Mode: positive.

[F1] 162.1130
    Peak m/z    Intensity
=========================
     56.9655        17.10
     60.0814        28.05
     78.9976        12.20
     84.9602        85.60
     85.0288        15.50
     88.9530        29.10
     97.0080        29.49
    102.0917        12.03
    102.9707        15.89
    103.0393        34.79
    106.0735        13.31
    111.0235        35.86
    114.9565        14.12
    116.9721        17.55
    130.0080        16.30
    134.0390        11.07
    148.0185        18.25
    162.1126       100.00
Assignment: Ion formula probably C7H16NO3+. Much of the strong signal is not assigned to this ion. RT 19 s.

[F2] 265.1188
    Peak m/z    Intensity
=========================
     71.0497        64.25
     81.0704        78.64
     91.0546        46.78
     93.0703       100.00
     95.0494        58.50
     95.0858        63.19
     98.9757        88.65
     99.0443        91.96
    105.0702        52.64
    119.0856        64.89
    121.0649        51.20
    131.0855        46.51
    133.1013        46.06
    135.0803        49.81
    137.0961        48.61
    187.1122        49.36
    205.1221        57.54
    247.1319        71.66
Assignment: The ion is C13H17N2O4+. A better scan would help confirm this. Confidence 0.91. RT 19 s.
Annotated peaks: 71.0497 C4H7O+ | 81.0704 C6H9+ | 91.0546 C7H7+ | 93.0703 C7H9+ | 95.0494 C6H7O+ | 95.0858 C7H11+ | 99.0443 C5H7O2+ | 105.0702 C8H9+ | 119.0856 C9H11+ | 121.0649 C8H9O+ | 131.0855 C10H11+ | 133.1013 C10H13+ | 135.0803 C9H11O+ | 137.0961 C9H13O+

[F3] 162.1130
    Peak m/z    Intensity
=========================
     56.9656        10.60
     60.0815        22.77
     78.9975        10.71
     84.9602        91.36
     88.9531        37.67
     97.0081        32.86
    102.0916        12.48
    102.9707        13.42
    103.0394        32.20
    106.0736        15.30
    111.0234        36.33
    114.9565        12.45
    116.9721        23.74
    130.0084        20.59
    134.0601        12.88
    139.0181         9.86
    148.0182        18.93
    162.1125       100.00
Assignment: Ion formula probably C7H16NO3+. Much of the strong signal is not assigned to this ion. RT 19 s.

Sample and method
Mass spectrometer: Q Exactive Plus
Dose: 0.00005 uM
Material: cyclobenzaprine
Run type: standard
Dataset: Swabbing Project Massive Documents data
